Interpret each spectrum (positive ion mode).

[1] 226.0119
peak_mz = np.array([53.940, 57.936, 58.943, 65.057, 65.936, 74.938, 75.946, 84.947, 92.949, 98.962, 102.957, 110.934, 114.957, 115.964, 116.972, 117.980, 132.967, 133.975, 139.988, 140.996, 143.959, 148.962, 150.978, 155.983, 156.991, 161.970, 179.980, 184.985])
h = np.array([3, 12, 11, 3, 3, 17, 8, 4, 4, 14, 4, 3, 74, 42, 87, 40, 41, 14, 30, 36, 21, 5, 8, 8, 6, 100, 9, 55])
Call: Reads as inorganic or metal-containing ion. (p = 0.80). Retention time: 779 s.

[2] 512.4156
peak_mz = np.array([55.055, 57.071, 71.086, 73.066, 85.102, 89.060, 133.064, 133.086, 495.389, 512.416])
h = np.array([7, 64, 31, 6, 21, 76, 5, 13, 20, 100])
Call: [M+NH4]+ of C26H54O8; a weak lead is Dodecylheptaglycol, CCCCCCCCCCCCOCCOCCOCCOCCOCCOCCOCCO or something close to it. Class: Organooxygen compounds. (p = 0.54). Retention time: 781 s.
Peak formulas, by exact mass: 512.416 = C26H58NO8+ precursor; 133.086 = C6H13O3+; 89.060 = C4H9O2+; 85.102 = C6H13+; 73.066 = C4H9O+; 71.086 = C5H11+; 57.071 = C4H9+; 55.055 = C4H7+
Ranked candidates for C26H54O8 [M+NH4]+: Dodecylheptaglycol, CCCCCCCCCCCCOCCOCCOCCOCCOCCOCCOCCO (0.54); none of these (0.46)

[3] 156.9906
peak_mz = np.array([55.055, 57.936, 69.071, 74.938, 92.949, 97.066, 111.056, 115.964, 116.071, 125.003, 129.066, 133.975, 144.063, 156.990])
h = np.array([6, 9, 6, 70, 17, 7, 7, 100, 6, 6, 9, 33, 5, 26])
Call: Reads as inorganic or metal-containing ion. (p = 0.80). Retention time: 782 s.

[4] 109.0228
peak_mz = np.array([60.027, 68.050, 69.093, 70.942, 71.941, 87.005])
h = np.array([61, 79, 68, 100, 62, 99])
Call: Reads as inorganic or metal-containing ion. This scan alone may not settle the call. (p = 0.78). Retention time: 783 s.

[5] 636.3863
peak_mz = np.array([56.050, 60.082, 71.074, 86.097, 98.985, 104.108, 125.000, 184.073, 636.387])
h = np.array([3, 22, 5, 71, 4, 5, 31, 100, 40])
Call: Best ion formula, uncertain: C31H59NO10P+. Retention time: 784 s.
Peak formulas, by exact mass: 636.387 = C31H59NO10P+ precursor; 184.073 = C5H15NO4P+; 125.000 = C2H6O4P+; 104.108 = C5H14NO+; 86.097 = C5H12N+; 60.082 = C3H10N+

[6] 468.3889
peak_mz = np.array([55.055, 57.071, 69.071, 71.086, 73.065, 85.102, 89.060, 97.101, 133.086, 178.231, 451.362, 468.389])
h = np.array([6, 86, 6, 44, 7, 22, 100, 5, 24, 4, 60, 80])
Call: Low-mass fragments fit 97.101 C7H13+, 89.060 C4H9O2+, 85.102 C6H13+, 73.065 C4H9O+, 71.086 C5H11+, 57.071 C4H9+, 55.055 C4H7+. Often a marker: 89.060 (polyethylene glycol unit); isomers are possible. Retention time: 786 s.

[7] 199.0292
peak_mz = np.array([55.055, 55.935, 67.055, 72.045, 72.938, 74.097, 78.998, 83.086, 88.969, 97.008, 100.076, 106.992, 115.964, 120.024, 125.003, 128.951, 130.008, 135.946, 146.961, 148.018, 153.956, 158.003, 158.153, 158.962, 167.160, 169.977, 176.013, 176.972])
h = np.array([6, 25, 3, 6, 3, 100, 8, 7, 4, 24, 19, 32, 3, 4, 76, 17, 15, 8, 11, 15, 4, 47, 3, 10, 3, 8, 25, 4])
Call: Reads as inorganic or metal-containing ion. This scan alone may not settle the call. (p = 0.78). Retention time: 786 s.

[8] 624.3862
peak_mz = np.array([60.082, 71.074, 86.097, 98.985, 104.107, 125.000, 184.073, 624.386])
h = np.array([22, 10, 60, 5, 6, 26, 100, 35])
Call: A weak lead: PC 22:1;O2, C30H58NO10P, [M+H]+. (p = 0.94). Retention time: 788 s.
Peak formulas, by exact mass: 624.386 = C30H59NO10P+ precursor; 184.073 = C5H15NO4P+; 125.000 = C2H6O4P+; 104.107 = C5H14NO+; 98.985 = H4O4P+; 86.097 = C5H12N+; 60.082 = C3H10N+

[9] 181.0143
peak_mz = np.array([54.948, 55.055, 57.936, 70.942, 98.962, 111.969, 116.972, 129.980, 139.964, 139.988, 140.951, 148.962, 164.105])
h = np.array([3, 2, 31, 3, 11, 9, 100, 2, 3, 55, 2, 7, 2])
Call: Reads as inorganic or metal-containing ion. (p = 0.80). Retention time: 788 s.

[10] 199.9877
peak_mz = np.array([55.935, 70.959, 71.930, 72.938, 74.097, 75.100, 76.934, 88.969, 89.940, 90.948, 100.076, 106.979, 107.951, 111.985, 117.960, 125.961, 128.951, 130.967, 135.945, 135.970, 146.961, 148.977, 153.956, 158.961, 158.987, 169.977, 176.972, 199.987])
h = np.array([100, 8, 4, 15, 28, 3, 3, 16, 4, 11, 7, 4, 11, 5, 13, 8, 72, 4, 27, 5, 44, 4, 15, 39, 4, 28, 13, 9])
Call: Reads as inorganic or metal-containing ion. (p = 0.80). Retention time: 791 s.

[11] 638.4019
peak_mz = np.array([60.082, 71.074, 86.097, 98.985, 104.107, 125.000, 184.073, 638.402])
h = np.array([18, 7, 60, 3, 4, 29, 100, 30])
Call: A weak lead: PC 23:1;O2, C31H60NO10P, [M+H]+. (p = 0.64). Retention time: 792 s.
Peak formulas, by exact mass: 638.402 = C31H61NO10P+ precursor; 184.073 = C5H15NO4P+; 125.000 = C2H6O4P+; 86.097 = C5H12N+; 60.082 = C3H10N+

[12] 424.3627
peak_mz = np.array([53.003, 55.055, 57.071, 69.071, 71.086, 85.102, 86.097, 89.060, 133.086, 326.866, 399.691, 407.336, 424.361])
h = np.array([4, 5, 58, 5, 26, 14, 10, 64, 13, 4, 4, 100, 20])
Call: Composition C22H50NO6+; not identified further. Class: Organooxygen compounds. (p = 1.00). Retention time: 793 s.
Peak formulas, by exact mass: 424.361 = C22H50NO6+ precursor; 85.102 = C6H13+; 71.086 = C5H11+; 69.071 = C5H9+; 57.071 = C4H9+; 55.055 = C4H7+; 53.003 = C3HO+

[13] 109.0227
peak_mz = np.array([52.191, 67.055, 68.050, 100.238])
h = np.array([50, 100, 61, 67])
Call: Reads as inorganic or metal-containing ion. This scan alone may not settle the call. (p = 0.78). Retention time: 795 s.

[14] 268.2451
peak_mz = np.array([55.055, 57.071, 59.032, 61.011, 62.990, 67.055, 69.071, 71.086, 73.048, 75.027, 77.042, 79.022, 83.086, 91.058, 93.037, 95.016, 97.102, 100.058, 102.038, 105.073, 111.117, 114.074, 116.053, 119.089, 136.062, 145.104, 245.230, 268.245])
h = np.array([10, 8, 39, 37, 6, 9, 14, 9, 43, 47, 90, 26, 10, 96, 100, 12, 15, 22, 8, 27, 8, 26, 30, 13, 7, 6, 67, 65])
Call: Low-mass fragments fit 67.055 C5H7+, 57.071 C4H9+. Retention time: 796 s.

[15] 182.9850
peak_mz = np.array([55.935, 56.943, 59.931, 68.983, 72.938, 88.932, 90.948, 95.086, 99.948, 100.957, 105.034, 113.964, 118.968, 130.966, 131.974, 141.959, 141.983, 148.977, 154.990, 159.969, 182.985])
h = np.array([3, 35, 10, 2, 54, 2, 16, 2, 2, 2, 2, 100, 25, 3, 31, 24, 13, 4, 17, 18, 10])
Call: Reads as inorganic or metal-containing ion. (p = 0.80). Retention time: 797 s.

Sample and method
Instrument: Q Exactive
Preparation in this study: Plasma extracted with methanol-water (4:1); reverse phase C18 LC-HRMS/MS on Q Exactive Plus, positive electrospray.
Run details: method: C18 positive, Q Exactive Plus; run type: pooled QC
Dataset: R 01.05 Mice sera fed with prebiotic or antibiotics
Tags: C57Bl/6, Mice, plasma
